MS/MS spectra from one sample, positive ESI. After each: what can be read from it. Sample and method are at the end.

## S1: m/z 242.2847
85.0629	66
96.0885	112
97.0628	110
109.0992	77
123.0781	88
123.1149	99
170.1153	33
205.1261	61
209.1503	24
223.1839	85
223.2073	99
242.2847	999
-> Ion formula probably C16H36N+. RT 5.5 min.

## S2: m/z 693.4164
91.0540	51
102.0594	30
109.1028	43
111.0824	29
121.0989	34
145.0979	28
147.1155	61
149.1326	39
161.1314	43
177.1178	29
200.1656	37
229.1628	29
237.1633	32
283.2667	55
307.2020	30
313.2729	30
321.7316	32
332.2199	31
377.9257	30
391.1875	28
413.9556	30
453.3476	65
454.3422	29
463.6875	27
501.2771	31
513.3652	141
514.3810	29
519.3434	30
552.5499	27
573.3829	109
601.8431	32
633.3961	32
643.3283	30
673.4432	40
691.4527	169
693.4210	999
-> Neutral losses: C2H4O2 to 633.3961. Small ions: 149.1326 C11H17+, 91.0540 C7H7+. Formula: undetermined. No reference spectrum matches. RT 5.5 min.

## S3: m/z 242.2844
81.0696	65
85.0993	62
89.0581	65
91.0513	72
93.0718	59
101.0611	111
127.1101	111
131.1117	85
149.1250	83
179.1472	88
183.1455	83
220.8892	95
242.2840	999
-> Ion formula probably C16H36N+. RT 5.5 min.

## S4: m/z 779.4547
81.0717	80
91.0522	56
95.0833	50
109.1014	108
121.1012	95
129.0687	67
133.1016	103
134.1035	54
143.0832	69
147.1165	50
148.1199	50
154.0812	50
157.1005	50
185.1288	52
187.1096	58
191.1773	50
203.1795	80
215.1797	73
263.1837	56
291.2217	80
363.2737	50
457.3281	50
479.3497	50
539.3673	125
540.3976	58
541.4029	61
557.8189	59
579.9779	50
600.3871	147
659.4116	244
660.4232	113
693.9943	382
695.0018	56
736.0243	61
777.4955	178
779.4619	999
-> Small ions: 157.1005 C12H13+, 147.1165 C11H15+, 133.1016 C10H13+, 121.1012 C9H13+, 109.1014 C8H13+. Formula: undetermined. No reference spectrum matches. RT 5.5 min.

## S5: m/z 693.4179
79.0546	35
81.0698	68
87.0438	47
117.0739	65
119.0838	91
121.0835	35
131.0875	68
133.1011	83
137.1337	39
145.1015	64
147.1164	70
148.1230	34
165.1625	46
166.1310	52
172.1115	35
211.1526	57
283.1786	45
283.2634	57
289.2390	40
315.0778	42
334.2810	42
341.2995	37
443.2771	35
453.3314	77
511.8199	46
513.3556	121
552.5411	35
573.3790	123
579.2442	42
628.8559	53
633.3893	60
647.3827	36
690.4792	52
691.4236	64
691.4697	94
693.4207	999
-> Ion formula probably C36H62NaO11+. RT 5.5 min.

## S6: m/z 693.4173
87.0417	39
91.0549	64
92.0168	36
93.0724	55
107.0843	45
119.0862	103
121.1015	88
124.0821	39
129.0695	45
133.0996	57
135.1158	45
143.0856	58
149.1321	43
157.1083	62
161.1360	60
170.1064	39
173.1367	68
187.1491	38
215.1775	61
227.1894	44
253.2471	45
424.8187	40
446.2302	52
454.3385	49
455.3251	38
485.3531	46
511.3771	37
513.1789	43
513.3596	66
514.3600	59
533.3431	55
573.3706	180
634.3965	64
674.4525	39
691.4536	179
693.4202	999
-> Ion formula probably C36H62NaO11+. RT 5.5 min.

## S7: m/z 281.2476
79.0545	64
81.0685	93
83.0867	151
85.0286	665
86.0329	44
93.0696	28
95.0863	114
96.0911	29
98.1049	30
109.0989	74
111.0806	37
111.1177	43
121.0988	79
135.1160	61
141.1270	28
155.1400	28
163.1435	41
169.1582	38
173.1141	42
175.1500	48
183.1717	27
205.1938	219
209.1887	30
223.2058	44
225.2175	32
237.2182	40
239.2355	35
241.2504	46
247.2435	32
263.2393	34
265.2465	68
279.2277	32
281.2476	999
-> C18H33O2+; most likely C18H32O2 as [M+H]+. No structure assigned. RT 5.6 min.
Chance of each structure for C18H32O2 [M+H]+: CCCCCCCCCCCCC1CC(=O)C=C(C)O1 (in silico) (0.14); 5,5-dihexylcyclohexane-1,3-dione, CCCCCCC1(CCCCCC)CC(=O)CC(=O)C1 (0.04); none of these (0.82)
Peaks: 79.0545 = C6H7+; 85.0286 = C4H5O2+; 93.0696 = C7H9+; 95.0863 = C7H11+; 111.0806 = C7H11O+; 111.1177 = C8H15+; 135.1160 = C10H15+; 141.1270 = C9H17O+; 169.1582 = C11H21O+; 205.1938 = C15H25+ loss of C3H8O2; 209.1887 = C14H25O+ loss of C4H8O; 223.2058 = C15H27O+ loss of C3H6O; 239.2355 = C16H31O+ loss of C2H2O; 281.2476 = precursor

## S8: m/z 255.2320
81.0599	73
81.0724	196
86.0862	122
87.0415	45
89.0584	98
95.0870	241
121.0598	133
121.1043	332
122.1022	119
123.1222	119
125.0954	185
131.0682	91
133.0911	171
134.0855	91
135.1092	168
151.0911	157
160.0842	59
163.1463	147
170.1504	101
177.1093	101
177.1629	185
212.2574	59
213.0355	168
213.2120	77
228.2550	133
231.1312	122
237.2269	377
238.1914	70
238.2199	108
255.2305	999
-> Ion formula probably C16H31O2+. Much of the strong signal is not assigned to this ion. RT 5.6 min.

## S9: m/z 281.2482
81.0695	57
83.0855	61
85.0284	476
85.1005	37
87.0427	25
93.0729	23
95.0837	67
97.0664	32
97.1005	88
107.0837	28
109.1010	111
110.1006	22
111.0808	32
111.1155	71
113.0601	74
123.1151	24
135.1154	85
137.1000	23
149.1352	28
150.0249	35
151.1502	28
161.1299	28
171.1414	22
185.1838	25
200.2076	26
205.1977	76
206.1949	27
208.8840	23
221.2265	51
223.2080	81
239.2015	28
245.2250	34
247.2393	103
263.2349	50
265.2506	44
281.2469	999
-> C18H33O2+; most likely C18H32O2 as [M+H]+. No structure assigned. RT 5.6 min.
Chance of each structure for C18H32O2 [M+H]+: CCCCCCCCCCCCC1CC(=O)C=C(C)O1 (in silico) (0.14); 5,5-dihexylcyclohexane-1,3-dione, CCCCCCC1(CCCCCC)CC(=O)CC(=O)C1 (0.04); none of these (0.82)
Peaks: 81.0695 = C6H9+; 83.0855 = C6H11+; 85.0284 = C4H5O2+; 85.1005 = C6H13+; 97.1005 = C7H13+; 109.1010 = C8H13+; 111.0808 = C7H11O+; 113.0601 = C6H9O2+; 221.2265 = C16H29+ loss of C2H4O2; 239.2015 = C15H27O2+ loss of C3H6; 245.2250 = C18H29+ loss of 2 H2O; 263.2349 = C18H31O+ loss of H2O; 281.2469 = precursor

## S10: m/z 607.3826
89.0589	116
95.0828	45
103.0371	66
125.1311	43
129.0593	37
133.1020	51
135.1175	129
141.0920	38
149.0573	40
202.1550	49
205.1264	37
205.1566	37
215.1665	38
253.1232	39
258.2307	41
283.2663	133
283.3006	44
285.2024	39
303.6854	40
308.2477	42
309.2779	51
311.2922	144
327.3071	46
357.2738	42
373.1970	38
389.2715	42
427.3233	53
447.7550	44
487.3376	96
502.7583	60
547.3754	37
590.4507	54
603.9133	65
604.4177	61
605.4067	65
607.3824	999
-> Small ions: 135.1175 C10H15+, 133.1020 C10H13+, 89.0589 C4H9O2+. Formula: undetermined. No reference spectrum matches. RT 5.6 min.

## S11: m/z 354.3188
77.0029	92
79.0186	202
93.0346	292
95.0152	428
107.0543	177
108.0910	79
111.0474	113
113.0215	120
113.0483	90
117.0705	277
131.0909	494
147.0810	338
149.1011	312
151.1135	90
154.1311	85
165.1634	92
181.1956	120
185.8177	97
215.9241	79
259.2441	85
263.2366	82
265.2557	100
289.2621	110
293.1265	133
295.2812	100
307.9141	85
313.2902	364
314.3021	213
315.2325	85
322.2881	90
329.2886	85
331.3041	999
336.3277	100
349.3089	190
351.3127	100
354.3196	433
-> Small ions: 165.1634 C12H21+, 117.0705 C9H9+, 79.0186 C5H3O+. Formula: undetermined. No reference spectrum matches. RT 5.6 min.

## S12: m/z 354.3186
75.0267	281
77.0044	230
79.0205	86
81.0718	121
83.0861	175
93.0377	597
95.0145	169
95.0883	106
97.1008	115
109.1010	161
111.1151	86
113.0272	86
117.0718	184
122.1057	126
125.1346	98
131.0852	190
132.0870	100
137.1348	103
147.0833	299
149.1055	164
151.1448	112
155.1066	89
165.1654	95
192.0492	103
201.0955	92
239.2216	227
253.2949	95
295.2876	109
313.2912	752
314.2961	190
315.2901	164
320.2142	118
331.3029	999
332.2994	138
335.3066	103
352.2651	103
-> Small ions: 131.0852 C10H11+, 109.1010 C8H13+, 97.1008 C7H13+, 83.0861 C6H11+. Formula: undetermined. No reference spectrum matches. RT 5.7 min.

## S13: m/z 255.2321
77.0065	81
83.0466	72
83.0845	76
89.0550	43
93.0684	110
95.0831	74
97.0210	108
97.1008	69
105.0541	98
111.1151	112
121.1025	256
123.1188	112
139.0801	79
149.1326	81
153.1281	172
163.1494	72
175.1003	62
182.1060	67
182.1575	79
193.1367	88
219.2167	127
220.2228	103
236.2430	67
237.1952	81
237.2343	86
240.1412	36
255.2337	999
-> Small ions: 153.1281 C10H17O+, 97.1008 C7H13+, 83.0845 C6H11+. Formula: undetermined. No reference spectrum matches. RT 5.7 min.

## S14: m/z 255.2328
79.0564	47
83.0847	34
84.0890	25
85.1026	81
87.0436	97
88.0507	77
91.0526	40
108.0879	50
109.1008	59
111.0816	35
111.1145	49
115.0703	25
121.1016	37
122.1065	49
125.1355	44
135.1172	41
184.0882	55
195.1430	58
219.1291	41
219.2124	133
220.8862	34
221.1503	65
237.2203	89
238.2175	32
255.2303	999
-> Ion formula C16H31O2+; adduct and structure open. A better scan would help confirm this. RT 5.7 min.

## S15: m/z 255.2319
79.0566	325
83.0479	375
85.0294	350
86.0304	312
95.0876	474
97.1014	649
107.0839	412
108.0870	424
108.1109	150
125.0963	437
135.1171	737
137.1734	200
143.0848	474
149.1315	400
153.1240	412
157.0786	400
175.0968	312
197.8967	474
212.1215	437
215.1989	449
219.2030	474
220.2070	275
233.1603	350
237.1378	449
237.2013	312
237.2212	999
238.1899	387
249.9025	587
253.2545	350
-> Neutral losses: H2O to 237.2212. Tentative formulas, best first: C16H31O2+ 0.71. Assuming C16H31O2+: main product ions: 237.2212 C16H29O+, 215.1989 C13H27O2+, 135.1171 C10H15+, 125.0963 C8H13O+, 97.1014 C7H13+. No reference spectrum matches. RT 5.8 min.

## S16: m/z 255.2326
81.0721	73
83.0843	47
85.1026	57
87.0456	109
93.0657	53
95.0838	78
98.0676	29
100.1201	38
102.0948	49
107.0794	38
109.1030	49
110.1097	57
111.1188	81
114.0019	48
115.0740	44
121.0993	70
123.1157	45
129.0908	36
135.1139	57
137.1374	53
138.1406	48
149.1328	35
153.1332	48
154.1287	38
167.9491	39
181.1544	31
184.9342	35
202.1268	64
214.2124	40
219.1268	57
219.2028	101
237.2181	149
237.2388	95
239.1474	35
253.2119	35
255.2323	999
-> Ion formula probably C16H31O2+. RT 5.8 min.

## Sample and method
MS platform: maXis
Run type: blank
Dataset: AMG 500 09202016
Repository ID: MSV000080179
